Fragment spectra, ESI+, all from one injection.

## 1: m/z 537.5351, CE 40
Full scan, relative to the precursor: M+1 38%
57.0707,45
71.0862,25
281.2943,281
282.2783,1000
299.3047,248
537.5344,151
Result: Composition C34H69N2O2+; not identified further. RT = 13.1 min

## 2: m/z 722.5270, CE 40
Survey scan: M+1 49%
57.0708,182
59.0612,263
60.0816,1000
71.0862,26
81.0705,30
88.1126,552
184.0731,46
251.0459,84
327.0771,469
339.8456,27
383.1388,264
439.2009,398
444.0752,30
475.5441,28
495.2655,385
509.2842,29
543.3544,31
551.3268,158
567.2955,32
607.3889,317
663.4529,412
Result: Fragments with one fitting formula: 88.1126 C5H14N+, 60.0816 C3H10N+, 59.0612 C2H7N2+, 57.0708 C4H9+. RT = 13.3 min

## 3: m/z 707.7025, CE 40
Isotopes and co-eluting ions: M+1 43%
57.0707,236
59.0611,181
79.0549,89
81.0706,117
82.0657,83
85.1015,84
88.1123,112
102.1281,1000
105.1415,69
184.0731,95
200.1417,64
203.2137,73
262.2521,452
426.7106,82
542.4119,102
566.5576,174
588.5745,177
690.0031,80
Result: Formula candidates: C45H91N2O3+ 0.35. Fragments with one fitting formula: 102.1281 C6H16N+, 88.1123 C5H14N+, 85.1015 C6H13+, 82.0657 C5H8N+, 81.0706 C6H9+, 79.0549 C6H7+, 59.0611 C2H7N2+, 57.0707 C4H9+. RT = 13.4 min

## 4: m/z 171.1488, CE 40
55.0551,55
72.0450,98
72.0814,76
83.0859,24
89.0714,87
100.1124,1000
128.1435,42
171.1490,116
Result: Likely formula C9H18N2O ([M+H]+, ion C9H19N2O+). Estimated probability 0.87. The spectrum may be mixed. RT = 13.2 min.
Chance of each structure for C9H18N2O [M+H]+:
  2-amino-N-cyclohexylpropanamide, CC(N)C(=O)NC1CCCCC1: 0.21
  something else: 0.79
Peak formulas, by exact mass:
  55.0551 C4H7+
  72.0450 C3H6NO+
  72.0814 C4H10N+
  89.0714 C3H9N2O+
  100.1124 C6H14N+
  128.1435 C8H18N+
  171.1490 C9H19N2O+ precursor

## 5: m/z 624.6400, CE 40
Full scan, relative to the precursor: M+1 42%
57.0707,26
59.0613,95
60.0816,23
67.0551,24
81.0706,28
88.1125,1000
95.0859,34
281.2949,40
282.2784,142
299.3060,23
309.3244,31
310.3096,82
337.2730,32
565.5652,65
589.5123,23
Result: Formula candidates: C44H82N+ 0.16. Fragments with one fitting formula: 88.1125 C5H14N+, 59.0613 C2H7N2+. RT = 13.3 min

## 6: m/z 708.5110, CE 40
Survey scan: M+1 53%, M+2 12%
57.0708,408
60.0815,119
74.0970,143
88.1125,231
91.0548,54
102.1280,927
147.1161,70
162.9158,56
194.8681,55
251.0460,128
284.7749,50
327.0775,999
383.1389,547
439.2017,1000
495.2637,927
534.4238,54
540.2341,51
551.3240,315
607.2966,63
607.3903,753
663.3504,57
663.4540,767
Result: Neutral losses: C2H7N to 663.4540. Fragments with one fitting formula: 102.1280 C6H16N+, 91.0548 C7H7+, 88.1125 C5H14N+, 74.0970 C4H12N+, 60.0815 C3H10N+, 57.0708 C4H9+. RT = 13.2 min

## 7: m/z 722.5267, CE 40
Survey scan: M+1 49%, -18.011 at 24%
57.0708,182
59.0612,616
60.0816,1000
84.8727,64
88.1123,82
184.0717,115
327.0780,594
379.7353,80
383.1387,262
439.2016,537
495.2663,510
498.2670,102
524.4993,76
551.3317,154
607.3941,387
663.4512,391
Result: Fragments with one fitting formula: 88.1123 C5H14N+, 60.0816 C3H10N+, 59.0612 C2H7N2+, 57.0708 C4H9+. RT = 13.0 min

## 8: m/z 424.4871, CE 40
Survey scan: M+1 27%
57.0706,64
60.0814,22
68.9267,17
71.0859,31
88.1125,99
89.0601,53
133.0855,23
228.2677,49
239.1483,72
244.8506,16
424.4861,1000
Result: Composition C29H62N+; not identified further. This scan alone may not settle the call. RT = 13.0 min

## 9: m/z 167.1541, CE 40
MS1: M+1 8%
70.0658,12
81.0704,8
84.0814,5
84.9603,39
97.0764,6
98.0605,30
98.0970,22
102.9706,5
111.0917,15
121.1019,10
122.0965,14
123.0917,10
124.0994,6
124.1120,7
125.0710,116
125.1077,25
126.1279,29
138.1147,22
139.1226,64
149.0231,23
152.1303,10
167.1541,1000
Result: Ion formula probably C10H19N2+. RT = 13.4 min

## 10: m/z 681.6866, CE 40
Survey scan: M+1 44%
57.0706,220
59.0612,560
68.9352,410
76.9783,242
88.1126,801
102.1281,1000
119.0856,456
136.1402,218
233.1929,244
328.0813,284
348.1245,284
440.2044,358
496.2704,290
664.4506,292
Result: Formula candidates: C43H89N2O3+ 0.33. Fragments with one fitting formula: 119.0856 C9H11+, 102.1281 C6H16N+, 88.1126 C5H14N+, 59.0612 C2H7N2+, 57.0706 C4H9+. RT = 13.3 min

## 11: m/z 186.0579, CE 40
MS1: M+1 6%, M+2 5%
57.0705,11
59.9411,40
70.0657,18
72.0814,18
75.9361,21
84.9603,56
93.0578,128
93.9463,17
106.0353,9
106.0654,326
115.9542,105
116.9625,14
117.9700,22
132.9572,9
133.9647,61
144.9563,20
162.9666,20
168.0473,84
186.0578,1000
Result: Ion formula probably C8H12NO2S+. The call may need more than this one scan. Estimated probability 0.60. RT = 13.3 min.
Peak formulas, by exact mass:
  70.0657 C4H8N+
  72.0814 C4H10N+
  93.0578 C6H7N+•
  106.0654 C7H8N+
  168.0473 C8H10NOS+
  186.0578 C8H12NO2S+ precursor

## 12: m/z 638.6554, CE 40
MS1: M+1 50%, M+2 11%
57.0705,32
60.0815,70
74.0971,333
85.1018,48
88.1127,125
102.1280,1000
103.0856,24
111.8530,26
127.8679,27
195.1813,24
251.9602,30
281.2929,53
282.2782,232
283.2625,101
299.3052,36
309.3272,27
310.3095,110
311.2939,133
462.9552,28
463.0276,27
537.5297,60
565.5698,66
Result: Formula candidates: C45H84N+ 0.23. Fragments with one fitting formula: 102.1280 C6H16N+, 88.1127 C5H14N+, 74.0971 C4H12N+, 60.0815 C3H10N+. RT = 13.1 min

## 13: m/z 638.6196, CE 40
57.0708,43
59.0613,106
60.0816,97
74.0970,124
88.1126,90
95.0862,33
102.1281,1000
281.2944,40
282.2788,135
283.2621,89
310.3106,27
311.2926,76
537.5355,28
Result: Formula candidates: C44H80NO+ 0.26. Fragments with one fitting formula: 102.1281 C6H16N+, 88.1126 C5H14N+, 74.0970 C4H12N+, 60.0816 C3H10N+, 59.0613 C2H7N2+. The spectrum may be mixed. RT = 13.3 min

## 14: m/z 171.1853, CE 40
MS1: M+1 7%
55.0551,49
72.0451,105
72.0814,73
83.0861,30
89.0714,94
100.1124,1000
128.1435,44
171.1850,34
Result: Likely formula C10H22N2 ([M+H]+, ion C10H23N2+). Estimated probability 0.89. RT = 13.4 min.
Peak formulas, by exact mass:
  55.0551 C4H7+
  72.0814 C4H10N+
  100.1124 C6H14N+
  128.1435 C8H18N+
  171.1850 C10H23N2+ precursor

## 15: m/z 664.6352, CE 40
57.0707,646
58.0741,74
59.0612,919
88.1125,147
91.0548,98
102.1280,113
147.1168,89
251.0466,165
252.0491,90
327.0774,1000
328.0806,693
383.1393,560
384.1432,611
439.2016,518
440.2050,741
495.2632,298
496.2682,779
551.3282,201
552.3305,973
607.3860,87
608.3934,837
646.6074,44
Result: Fragments with one fitting formula: 147.1168 C11H15+, 102.1280 C6H16N+, 91.0548 C7H7+, 88.1125 C5H14N+, 59.0612 C2H7N2+, 57.0707 C4H9+. The spectrum may be mixed. RT = 13.4 min

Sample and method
Sample origin: Mus musculus
Instrument: Thermo Q Exactive Plus Orbitrap
Genotype: Fgf21 floxed control (wild type)
Time: 3 days post-surgery
Method: positive ion mode, reversed phase C18
Treatment: sham surgery (control)
Material: heart
Run details: sample source: Heart
Dataset: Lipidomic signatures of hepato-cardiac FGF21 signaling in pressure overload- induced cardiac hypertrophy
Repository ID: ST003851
